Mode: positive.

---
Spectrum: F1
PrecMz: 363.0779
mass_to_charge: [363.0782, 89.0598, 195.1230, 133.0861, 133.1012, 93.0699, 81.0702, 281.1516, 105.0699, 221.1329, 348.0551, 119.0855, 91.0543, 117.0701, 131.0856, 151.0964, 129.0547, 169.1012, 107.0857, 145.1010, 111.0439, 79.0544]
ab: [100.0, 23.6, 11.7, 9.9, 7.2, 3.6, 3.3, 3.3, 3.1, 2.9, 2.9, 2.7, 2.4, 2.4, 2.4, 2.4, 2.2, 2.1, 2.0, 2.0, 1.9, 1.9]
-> Ranked ion formulas (unconfirmed): C14H20ClN2O5S+ (score 0.13, explains 91%). Low-mass fragments fit 151.0964 C6H15O4+, 145.1010 C11H13+, 133.1012 C10H13+, 133.0861 C6H13O3+, 131.0856 C10H11+, 129.0547 C6H9O3+, 119.0855 C9H11+, 117.0701 C9H9+, 111.0439 C6H7O2+, 107.0857 C8H11+, 105.0699 C8H9+, 93.0699 C7H9+, 91.0543 C7H7+, 89.0598 C4H9O2+, 81.0702 C6H9+, 79.0544 C6H7+. Possible markers: 133.0861 (polyethylene glycol unit), 89.0598 (polyethylene glycol unit). tR 10.7 min.

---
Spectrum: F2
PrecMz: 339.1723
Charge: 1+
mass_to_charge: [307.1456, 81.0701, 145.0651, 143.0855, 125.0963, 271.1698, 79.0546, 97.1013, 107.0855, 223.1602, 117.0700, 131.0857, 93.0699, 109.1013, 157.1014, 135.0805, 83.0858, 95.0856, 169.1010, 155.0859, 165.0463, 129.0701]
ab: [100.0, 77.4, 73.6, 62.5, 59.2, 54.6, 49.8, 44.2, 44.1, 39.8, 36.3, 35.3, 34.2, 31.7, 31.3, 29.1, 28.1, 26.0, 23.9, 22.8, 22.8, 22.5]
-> Ranked ion formulas (unconfirmed): C18H28O4P+ (score 0.19, explains 95%). Neutral losses: CH4O to 307.1456. Low-mass fragments fit 169.1010 C13H13+, 157.1014 C12H13+, 155.0859 C12H11+, 143.0855 C11H11+, 135.0805 C9H11O+, 131.0857 C10H11+, 129.0701 C10H9+, 125.0963 C8H13O+, 117.0700 C9H9+, 109.1013 C8H13+, 107.0855 C8H11+, 97.1013 C7H13+, 95.0856 C7H11+, 93.0699 C7H9+, 83.0858 C6H11+, 81.0701 C6H9+, 79.0546 C6H7+. tR 10.7 min.

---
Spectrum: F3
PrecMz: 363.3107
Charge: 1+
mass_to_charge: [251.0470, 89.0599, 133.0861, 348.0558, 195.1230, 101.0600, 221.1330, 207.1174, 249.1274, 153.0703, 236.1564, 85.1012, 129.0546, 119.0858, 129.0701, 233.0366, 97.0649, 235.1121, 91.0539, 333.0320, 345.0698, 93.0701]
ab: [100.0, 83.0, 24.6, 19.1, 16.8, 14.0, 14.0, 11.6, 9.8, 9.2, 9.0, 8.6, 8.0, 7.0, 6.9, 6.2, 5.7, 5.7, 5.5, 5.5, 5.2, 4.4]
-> Composition C20H43O5+; not identified further. tR 10.7 min.

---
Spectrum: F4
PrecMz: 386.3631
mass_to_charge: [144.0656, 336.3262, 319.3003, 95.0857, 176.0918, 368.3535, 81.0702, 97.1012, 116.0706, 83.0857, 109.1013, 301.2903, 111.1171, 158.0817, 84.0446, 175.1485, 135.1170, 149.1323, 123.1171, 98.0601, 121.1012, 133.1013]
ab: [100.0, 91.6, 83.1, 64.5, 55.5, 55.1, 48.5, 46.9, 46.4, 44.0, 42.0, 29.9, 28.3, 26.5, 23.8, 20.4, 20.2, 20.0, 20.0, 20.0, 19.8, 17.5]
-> C23H48NO3+; most likely C23H47NO3 as [M+H]+. No structure assigned. Class: Fatty Acyls. tR 10.8 min.
Fragment ions: 368.3535 C23H46NO2+ (H2O lost) | 336.3262 C22H42NO+ (CH6O2 lost) | 319.3003 C22H39O+ (CH9NO2 lost) | 301.2903 C22H37+ (CH11NO3 lost) | 175.1485 C13H19+ | 149.1323 C11H17+ | 135.1170 C10H15+ | 133.1013 C10H13+ | 123.1171 C9H15+ | 121.1012 C9H13+ | 116.0706 C5H10NO2+ | 111.1171 C8H15+ | 109.1013 C8H13+ | 98.0601 C5H8NO+ | 97.1012 C7H13+ | 95.0857 C7H11+ | 84.0446 C4H6NO+ | 83.0857 C6H11+ | 81.0702 C6H9+

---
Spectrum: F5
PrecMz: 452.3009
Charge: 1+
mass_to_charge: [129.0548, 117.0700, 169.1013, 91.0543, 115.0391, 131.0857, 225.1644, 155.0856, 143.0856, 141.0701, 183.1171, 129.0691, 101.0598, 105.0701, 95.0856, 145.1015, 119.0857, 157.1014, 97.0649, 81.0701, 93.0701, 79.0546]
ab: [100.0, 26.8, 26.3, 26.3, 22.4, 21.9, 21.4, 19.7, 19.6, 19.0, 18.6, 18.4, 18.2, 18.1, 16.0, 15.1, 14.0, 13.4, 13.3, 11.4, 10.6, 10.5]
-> Tentative composition C25H42NO6+. tR 10.8 min.
Fragment ions: 225.1644 C17H21+ | 183.1171 C14H15+ | 169.1013 C13H13+ | 157.1014 C12H13+ | 155.0856 C12H11+ | 145.1015 C11H13+ | 143.0856 C11H11+ | 141.0701 C11H9+ | 131.0857 C10H11+ | 129.0691 C10H9+ | 129.0548 C6H9O3+ | 119.0857 C9H11+ | 117.0700 C9H9+ | 115.0391 C5H7O3+ | 105.0701 C8H9+ | 101.0598 C5H9O2+ | 97.0649 C6H9O+ | 95.0856 C7H11+ | 93.0701 C7H9+ | 91.0543 C7H7+ | 81.0701 C6H9+ | 79.0546 C6H7+

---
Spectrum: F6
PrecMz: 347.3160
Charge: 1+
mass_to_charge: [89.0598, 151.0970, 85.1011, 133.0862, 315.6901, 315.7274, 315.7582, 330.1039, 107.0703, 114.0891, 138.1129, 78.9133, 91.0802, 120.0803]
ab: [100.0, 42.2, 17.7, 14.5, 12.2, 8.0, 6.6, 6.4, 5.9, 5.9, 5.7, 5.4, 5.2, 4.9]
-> [M+H]+ of C20H42O4; a weak lead is 2-[2-(2-tetradecoxyethoxy)ethoxy]ethanol, CCCCCCCCCCCCCCOCCOCCOCCO or something close to it. Class: Organooxygen compounds. tR 11.1 min.
Fragment ions: 151.0970 C6H15O4+ (C14H28 lost) | 107.0703 C4H11O3+ | 85.1011 C6H13+
Ranked candidates for C20H42O4 [M+H]+: 2-[2-(2-tetradecoxyethoxy)ethoxy]ethanol, CCCCCCCCCCCCCCOCCOCCOCCO (52%) | none of these (48%)

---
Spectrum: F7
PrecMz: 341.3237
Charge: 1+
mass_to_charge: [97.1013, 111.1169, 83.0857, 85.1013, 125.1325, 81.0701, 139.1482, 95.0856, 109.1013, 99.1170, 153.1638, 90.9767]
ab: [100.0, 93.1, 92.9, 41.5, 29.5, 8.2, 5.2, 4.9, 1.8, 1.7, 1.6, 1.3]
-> C22H45S+; most likely C22H44S as [M+H]+. No structure assigned. tR 13.0 min.
Fragment ions: 139.1482 C10H19+ | 125.1325 C9H17+ | 111.1169 C8H15+ | 97.1013 C7H13+ | 95.0856 C7H11+ | 85.1013 C6H13+ | 83.0857 C6H11+ | 81.0701 C6H9+

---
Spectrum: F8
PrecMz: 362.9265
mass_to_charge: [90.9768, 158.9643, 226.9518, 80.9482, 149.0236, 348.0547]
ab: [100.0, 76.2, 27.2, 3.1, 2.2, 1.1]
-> Reads as inorganic or metal-containing ion. tR 13.0 min.

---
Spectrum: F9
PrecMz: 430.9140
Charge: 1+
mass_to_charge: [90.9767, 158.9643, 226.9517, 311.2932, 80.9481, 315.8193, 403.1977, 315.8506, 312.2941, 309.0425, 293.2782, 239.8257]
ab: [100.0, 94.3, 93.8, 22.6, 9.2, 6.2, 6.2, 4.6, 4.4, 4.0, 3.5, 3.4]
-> Likely salt cluster ion: C6H6O12Na7+. tR 13.0 min.

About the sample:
Source given for the study: Ocean Environmental Samples
Instrument: Q Exactive
This injection: method: Q Exactive
Data set: 220420 EcoHABMBARI0421 EnvMetabOrbi
